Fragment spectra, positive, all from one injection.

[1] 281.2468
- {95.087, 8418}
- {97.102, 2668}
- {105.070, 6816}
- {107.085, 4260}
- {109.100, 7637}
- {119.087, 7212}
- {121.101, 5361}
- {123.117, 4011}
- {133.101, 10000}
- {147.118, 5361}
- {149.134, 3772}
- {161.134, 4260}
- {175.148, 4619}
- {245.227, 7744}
The ion is C18H33O2+. A better scan would help confirm this. Retention time: 7.4 min.

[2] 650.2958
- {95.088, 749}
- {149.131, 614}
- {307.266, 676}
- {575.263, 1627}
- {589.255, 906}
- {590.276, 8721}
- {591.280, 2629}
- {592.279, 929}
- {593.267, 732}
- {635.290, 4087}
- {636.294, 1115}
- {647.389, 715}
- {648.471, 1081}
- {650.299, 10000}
Ion formula probably C37H40N5O6+. A better scan would help confirm this. Confidence 0.78. Retention time: 7.4 min.

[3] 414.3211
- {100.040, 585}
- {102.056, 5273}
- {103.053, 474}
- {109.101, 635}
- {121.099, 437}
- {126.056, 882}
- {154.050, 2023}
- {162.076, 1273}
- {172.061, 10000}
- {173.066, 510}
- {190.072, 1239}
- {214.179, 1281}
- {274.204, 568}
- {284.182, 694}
Ion formula probably C23H44NO5+. A better scan would help confirm this. Confidence 0.78. Retention time: 7.5 min.

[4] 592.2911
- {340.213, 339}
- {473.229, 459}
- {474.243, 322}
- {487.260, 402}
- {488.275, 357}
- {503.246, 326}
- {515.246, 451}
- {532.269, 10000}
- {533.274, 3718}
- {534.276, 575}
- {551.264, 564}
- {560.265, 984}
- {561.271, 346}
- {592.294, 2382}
Ion C35H38N5O4+, likely [M+H]+ of C35H37N5O4; structure open. Confidence 0.72. Retention time: 7.2 min.

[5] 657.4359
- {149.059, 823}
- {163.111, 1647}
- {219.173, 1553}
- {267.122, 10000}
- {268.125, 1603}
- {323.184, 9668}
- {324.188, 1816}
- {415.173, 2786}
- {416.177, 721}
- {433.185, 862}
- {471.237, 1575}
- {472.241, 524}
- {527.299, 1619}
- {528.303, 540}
[M+H]+ of C39H60O8; best candidate, uncertain: CC(C)(C)c1cc(CCC(=O)OCC(CO)(CO)COC(=O)CCc2cc(C(C)(C)C)c(O)c(C(C)(C)C)c2)cc(C(C)(C)C)c1O. Class: Benzene and substituted derivatives. Confidence 0.65. Retention time: 7.5 min.
Ranked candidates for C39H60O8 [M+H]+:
- CC(C)(C)c1cc(CCC(=O)OCC(CO)(CO)COC(=O)CCc2cc(C(C)(C)C)c(O)c(C(C)(C)C)c2)cc(C(C)(C)C)c1O: 0.65
- CC(C)(C)c1cc(CCC(=O)OCC(C)(COC(=O)CCc2cc(C(C)(C)C)c(O)c(C(C)(C)C)c2)C(O)O)cc(C(C)(C)C)c1O: 0.07
- other: 0.28

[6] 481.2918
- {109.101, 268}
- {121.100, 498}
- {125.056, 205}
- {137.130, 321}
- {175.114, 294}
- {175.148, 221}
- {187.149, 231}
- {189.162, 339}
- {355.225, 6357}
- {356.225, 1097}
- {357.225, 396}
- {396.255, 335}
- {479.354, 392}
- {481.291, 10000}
Ion C28H42NaO5+, likely [M+Na]+ of C28H42O5; structure open. A better scan would help confirm this. Confidence 0.74. Retention time: 7.3 min.
Ranked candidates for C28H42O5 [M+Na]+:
- Chaxine B, CC(C)C(C)C=CC(C)C1CCC2C(=CC(=O)OC3(C)CCC(O)CC3=O)C(=O)CCC21C: 0.29
- other: 0.71

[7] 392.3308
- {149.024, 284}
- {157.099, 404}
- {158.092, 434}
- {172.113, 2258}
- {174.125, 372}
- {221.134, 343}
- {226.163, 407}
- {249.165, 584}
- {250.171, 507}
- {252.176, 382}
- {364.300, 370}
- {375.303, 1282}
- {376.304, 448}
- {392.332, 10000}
Ion formula probably C28H42N+. A better scan would help confirm this. Retention time: 7.4 min.

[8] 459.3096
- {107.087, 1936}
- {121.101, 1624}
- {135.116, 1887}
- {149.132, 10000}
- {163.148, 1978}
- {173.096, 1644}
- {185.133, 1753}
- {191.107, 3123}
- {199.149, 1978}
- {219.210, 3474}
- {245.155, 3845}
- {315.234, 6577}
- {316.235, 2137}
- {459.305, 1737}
Peaks explained: 219.210 C16H27+, 191.107 C12H15O2+, 149.132 C11H17+. Ion C28H43O5+, likely [M+H]+ of C28H42O5; structure open. Confidence 0.83. Retention time: 7.3 min.
Ranked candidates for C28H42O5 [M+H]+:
- Chaxine B, CC(C)C(C)C=CC(C)C1CCC2C(=CC(=O)OC3(C)CCC(O)CC3=O)C(=O)CCC21C: 0.19
- other: 0.81

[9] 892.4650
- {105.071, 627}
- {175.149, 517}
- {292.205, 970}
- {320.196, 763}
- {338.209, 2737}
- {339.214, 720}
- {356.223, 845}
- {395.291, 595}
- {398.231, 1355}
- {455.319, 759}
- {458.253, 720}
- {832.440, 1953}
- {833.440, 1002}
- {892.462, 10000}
Ion formula probably C44H71NNaO16+. A better scan would help confirm this. Confidence 0.81. Retention time: 7.2 min.

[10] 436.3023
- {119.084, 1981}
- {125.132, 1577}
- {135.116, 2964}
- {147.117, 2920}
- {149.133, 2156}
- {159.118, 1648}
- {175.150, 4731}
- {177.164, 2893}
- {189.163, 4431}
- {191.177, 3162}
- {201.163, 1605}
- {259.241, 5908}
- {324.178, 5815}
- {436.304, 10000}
Ion formula probably C23H43NNaO5+. This ion alone may not settle the call. Confidence 0.83. Retention time: 7.5 min.

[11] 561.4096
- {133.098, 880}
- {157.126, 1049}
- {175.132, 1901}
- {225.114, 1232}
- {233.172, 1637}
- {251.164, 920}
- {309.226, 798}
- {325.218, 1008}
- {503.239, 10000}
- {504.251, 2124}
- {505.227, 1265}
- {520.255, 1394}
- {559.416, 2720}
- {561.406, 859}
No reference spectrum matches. Formula: undetermined. Retention time: 7.5 min.

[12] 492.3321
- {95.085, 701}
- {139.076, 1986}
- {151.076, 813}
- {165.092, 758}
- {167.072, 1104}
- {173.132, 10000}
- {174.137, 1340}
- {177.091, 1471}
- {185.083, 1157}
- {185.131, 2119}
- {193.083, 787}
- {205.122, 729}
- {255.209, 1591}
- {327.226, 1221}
Ion formula probably C28H46NO6+. A better scan would help confirm this. Confidence 0.85. Retention time: 7.3 min.

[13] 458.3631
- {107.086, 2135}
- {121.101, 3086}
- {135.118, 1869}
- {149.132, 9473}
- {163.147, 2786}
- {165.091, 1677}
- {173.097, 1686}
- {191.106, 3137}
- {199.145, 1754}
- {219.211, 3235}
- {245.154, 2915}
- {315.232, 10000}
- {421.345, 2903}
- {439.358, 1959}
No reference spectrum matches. Tentative formulas, best first: C29H48NO3+, score 0.77. Top candidate: [M+H]+ of C29H47NO3. Assuming C29H48NO3+: peaks explained: 315.232 C21H31O2+, 219.211 C16H27+, 149.132 C11H17+. Retention time: 7.3 min.

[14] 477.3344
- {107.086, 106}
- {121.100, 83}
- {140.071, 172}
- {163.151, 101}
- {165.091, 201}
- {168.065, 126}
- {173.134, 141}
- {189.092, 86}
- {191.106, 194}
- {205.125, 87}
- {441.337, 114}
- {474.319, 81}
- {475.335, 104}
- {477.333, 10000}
Assigned ions: 441.337 C29H45O3+, 191.106 C12H15O2+, 189.092 C12H13O2+, 165.091 C10H13O2+, 107.086 C8H11+. [M+Na]+ of C30H46O3; best candidate, uncertain: Seocalcitol, C=C1C(=CC=C2CCCC3(C)C2CCC3C(C)C=CC=CC(O)(CC)CC)CC(O)CC1O. Retention time: 7.4 min.

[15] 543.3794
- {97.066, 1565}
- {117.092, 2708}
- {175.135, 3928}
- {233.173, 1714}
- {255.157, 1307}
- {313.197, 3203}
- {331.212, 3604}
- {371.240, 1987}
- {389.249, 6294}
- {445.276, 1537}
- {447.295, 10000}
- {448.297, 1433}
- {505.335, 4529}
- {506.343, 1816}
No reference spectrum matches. Formula: undetermined. Retention time: 7.3 min.

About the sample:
Sample origin: Atta texana
Instrument: maXis
Study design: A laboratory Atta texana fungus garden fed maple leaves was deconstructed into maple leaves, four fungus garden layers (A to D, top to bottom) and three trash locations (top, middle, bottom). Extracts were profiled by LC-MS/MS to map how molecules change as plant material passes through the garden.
Material: fungus garden
Method: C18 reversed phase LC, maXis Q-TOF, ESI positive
Extract: dichloromethane-methanol (2:1)
Setting: fungus garden layer C
Data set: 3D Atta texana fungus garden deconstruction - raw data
